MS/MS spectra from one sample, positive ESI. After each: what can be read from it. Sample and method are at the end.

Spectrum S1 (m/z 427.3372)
(427.337,73) (C23H48NaO5+ (precursor))
(340.328,26)
(339.324,100) (C22H43O2+ (loss of CH5NaO3))
Which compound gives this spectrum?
Tentatively 2-[2-[2-(2-pentadecoxyethoxy)ethoxy]ethoxy]ethanol, CCCCCCCCCCCCCCCOCCOCCOCCOCCO or a related isomer (C23H48O5, [M+Na]+). Likely class: Organooxygen compounds. This ion alone may not settle the call. It comes off at 10.0 min.

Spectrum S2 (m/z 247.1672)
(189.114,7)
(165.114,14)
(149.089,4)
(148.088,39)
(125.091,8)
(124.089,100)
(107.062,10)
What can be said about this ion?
The ion is C12H19N6+. This ion alone may not settle the call. Much of the strong signal is not assigned to this ion. It comes off at 14.2 min.

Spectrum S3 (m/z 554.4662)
(537.436,5) (C29H61O8+ (loss of NH3))
(327.200,11) (C14H31O8+)
(312.296,18)
(311.293,100)
(200.136,10)
(199.132,73) (C11H19O3+)
(177.113,17)
(133.087,34)
What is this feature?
Ion C29H64NO8+, likely [M+NH4]+ of C29H60O8; structure open. A better scan would help confirm this. It comes off at 10.1 min.
Candidates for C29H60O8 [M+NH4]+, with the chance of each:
CCCCCCCCCCCCCCCOCCOCCOCCOCCOCCOCCOCCO, p=0.44
not listed, p=0.56

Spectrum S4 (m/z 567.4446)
(312.297,9)
(311.293,100) (C20H39O2+)
(216.132,7)
(215.127,92) (C11H19O4+)
(133.085,4) (C6H13O3+)
Best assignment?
Ion C30H63O9+, likely [M+H]+ of C30H62O9; structure open. A better scan would help confirm this. It comes off at 9.6 min.
Candidates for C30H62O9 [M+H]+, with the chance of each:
CCCCCCCCCCCCCCOCCOCCOCCOCCOCCOCCOCCOCCO, p=0.35
not listed, p=0.65

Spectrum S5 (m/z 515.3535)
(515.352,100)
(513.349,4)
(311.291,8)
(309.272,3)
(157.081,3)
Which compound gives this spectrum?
Tentative composition C26H52NaO8+. A better scan would help confirm this. It comes off at 9.6 min.

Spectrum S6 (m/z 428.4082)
(428.407,13) (C26H54NO3+ (precursor))
(340.327,23)
(339.324,100) (C22H43O2+ (loss of C4H11NO))
Annotation?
Ion C26H54NO3+, likely [M]+ of C26H54NO3; structure open. It comes off at 9.9 min.
Candidates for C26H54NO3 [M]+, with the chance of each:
CCCCCCCCCCCCCCCCCCCC(=O)OCC[N+](C)(C)CCO (in silico), p=0.17
not listed, p=0.83

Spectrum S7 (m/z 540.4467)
(524.416,13)
(523.415,31) (C28H59O8+ (loss of NH3))
(479.375,8)
(329.307,14)
(327.198,37) (C14H31O8+)
(311.292,19)
(298.282,9)
(297.277,29)
(286.274,14) (C17H36NO2+)
(285.275,18) (C18H37O2+)
(284.264,8)
(283.260,53) (C18H35O2+)
(283.177,13) (C12H27O7+)
(239.149,11) (C10H23O6+)
(221.139,9)
(213.147,29) (C12H21O3+)
(199.131,23) (C11H19O3+)
(197.224,17) (C14H29+)
(187.131,15) (C10H19O3+)
(177.112,68)
(134.090,13)
(133.087,100)
Which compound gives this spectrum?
Ion C28H62NO8+, likely [M+NH4]+ of C28H58O8; structure open. A better scan would help confirm this. It comes off at 9.7 min.
Candidates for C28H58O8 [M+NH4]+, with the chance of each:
CCCCCCCCCCCCCCOCCOCCOCCOCCOCCOCCOCCO, p=0.36
not listed, p=0.64

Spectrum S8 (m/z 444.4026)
(444.399,11)
(313.295,5)
(312.296,22)
(311.292,100) (C20H39O2+)
Annotation?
Tentative composition C26H54NO4+. It comes off at 9.4 min.
Candidates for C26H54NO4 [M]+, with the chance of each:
CCCCCCCCCCCCCCCCCC(=O)OCC[N+](C)(C)CCOCCO (in silico), p=0.11
not listed, p=0.89

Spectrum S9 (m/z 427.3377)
(427.338,100) (C23H48NaO5+ (precursor))
(340.323,16)
(339.323,62) (C22H43O2+ (loss of CH5NaO3))
Best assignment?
Tentatively 2-[2-[2-(2-pentadecoxyethoxy)ethoxy]ethoxy]ethanol, CCCCCCCCCCCCCCCOCCOCCOCCOCCO or a related isomer (C23H48O5, [M+Na]+). This ion alone may not settle the call. It comes off at 10.1 min.

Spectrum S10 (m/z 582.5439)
(582.542,26) (C36H72NO4+ (precursor))
(312.296,4)
(311.292,10) (C20H39O2+)
(309.278,7) (C20H37O2+)
(284.265,21)
(283.261,92) (C18H35O2+)
(269.247,4) (C17H33O2+)
(256.231,16)
(255.231,100) (C16H31O2+)
(253.214,5) (C16H29O2+)
(228.204,4)
(227.197,16)
What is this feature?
Tentative composition C36H72NO4+. Likely class: Fatty Acyls. It comes off at 12.4 min.

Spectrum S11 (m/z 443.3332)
(443.333,75) (C23H48NaO6+ (precursor))
(312.295,21)
(311.293,100) (C20H39O2+)
Annotation?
Ion C23H48NaO6+, likely [M+Na]+ of C23H48O6; structure open. This ion alone may not settle the call. It comes off at 9.4 min.

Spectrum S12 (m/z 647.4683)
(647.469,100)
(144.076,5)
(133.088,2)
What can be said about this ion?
Ion C33H68NaO10+, likely [M+Na]+ of C33H68O10; structure open. A better scan would help confirm this. It comes off at 10.0 min.
Candidates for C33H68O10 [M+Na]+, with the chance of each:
CCCCCCCCCCCCCCCOCCOCCOCCOCCOCCOCCOCCOCCOCCO, p=0.17
CCCCCCCCCCCCOCC(C)OCC(C)OCC(C)OCCOCCOCCOCCOCCOCCO, p=0.07
CCCCCCCCCCCCCOCCOCCOCCOCCOCCOCCOCCOCCOCCOCC, p=0.06
not listed, p=0.70

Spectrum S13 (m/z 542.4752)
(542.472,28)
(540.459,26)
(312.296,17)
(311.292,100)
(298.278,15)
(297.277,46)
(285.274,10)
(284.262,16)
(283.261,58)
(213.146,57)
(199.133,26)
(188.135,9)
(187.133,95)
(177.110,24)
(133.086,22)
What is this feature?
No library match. Tentative formulas, best first: C32H64NO5+ (score 0.75, explains 77%). If right, neutral C32H60O5, [M+NH4]+. Under C32H64NO5+: fragments: 311.292 C20H39O2+, 297.277 C19H37O2+, 283.261 C18H35O2+, 213.146 C12H21O3+, 199.133 C11H19O3+, 187.133 C10H19O3+. It comes off at 9.6 min.

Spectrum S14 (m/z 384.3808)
(384.380,12) (C24H50NO2+ (precursor))
(312.296,22)
(311.293,100) (C20H39O2+ (loss of C4H11N))
Which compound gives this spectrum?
The ion is C24H50NO2+. A better scan would help confirm this. It comes off at 9.5 min.

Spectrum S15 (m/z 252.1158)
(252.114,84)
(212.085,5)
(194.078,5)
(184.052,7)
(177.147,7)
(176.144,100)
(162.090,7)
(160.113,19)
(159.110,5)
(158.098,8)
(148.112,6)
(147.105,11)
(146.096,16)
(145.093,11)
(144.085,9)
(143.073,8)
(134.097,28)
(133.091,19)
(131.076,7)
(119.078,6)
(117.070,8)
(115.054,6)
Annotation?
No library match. Tentative formulas, best first: C12H18N3OS+ (score 0.44, explains 92%). It comes off at 14.2 min.

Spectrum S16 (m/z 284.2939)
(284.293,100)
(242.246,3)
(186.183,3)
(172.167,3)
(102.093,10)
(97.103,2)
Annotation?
Ion C18H38NO+, likely [M+H]+ of C18H37NO; structure open. It comes off at 10.4 min.

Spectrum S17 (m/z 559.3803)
(559.379,100) (C28H56NaO9+ (precursor))
(557.454,4)
(556.454,4)
(312.296,6)
(311.291,10) (C20H39O2+)
(283.259,3)
(202.112,3)
(201.110,13)
Identity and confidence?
Tentative composition C28H56NaO9+. A better scan would help confirm this. It comes off at 9.5 min.

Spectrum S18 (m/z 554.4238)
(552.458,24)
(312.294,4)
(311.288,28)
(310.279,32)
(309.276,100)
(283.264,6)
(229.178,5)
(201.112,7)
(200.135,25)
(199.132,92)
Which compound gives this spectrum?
Tentative composition C28H60NO9+. This ion alone may not settle the call. It comes off at 9.5 min.

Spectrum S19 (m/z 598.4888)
(598.489,14) (C31H68NO9+ (precursor))
(582.462,19) (C30H64NO9+ (loss of CH4))
(581.458,30) (C31H65O9+ (loss of NH3))
(371.228,29) (C16H35O9+)
(343.319,11)
(327.207,6)
(300.292,8) (C18H38NO2+)
(299.295,18) (C19H39O2+)
(283.180,7)
(243.159,10) (C13H23O4+)
(239.150,8) (C10H23O6+)
(221.135,21)
(211.240,15) (C15H31+)
(178.116,11)
(177.111,56)
(169.196,9) (C12H25+)
(161.119,7)
(134.092,8)
(133.086,100)
(131.073,7)
(127.150,6)
(113.133,6) (C8H17+)
Annotation?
Tentatively CCCCCCCCCCCCCCCOCCOCCOCCOCCOCCOCCOCCOCCO or a related isomer (C31H64O9, [M+NH4]+). Likely class: Organooxygen compounds. It comes off at 10.1 min.
Candidates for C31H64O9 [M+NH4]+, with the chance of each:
CCCCCCCCCCCCCCCOCCOCCOCCOCCOCCOCCOCCOCCO, p=0.41
not listed, p=0.59

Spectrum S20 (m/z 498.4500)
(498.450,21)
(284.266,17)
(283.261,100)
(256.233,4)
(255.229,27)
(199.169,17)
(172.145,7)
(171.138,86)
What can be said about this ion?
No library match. Tentative formulas, best first: C30H60NO4+ (score 0.70, explains 84%). Under C30H60NO4+: assigned ions: 283.261 C18H35O2+, 255.229 C16H31O2+, 199.169 C12H23O2+, 171.138 C10H19O2+. It comes off at 10.4 min.

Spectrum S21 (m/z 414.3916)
(414.391,60) (C25H52NO3+ (precursor))
(327.316,9)
(326.312,23)
(325.308,100) (C21H41O2+ (loss of C4H11NO))
(312.299,15)
(311.292,69) (C20H39O2+)
(95.088,8)
Which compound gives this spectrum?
Ion C25H52NO3+, likely [M]+ of C25H52NO3; structure open. It comes off at 9.6 min.
Candidates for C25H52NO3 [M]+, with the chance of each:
CCCCCCCCCCCCCCCCCC(=O)OCCC[N+](C)(C)CCO (in silico), p=0.11
not listed, p=0.89

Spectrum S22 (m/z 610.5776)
(610.579,37) (C38H76NO4+ (precursor))
(312.298,6)
(311.294,19) (C20H39O2+)
(309.281,7) (C20H37O2+)
(297.280,6) (C19H37O2+)
(285.273,10)
(284.267,19)
(283.263,100) (C18H35O2+)
(269.240,5)
(256.234,5)
(255.233,35) (C16H31O2+)
Annotation?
Tentative composition C38H76NO4+. It comes off at 12.9 min.
Candidates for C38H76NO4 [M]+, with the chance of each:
bis(2-hexadecanoyloxyethyl)-dimethylazanium, CCCCCCCCCCCCCCCC(=O)OCC[N+](C)(C)CCOC(=O)CCCCCCCCCCCCCCC, p=0.36
not listed, p=0.64

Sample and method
Organism listed for the study: Homo sapiens
Mass spectrometer: maXis
Run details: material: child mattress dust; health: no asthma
Project: Mattress Dust
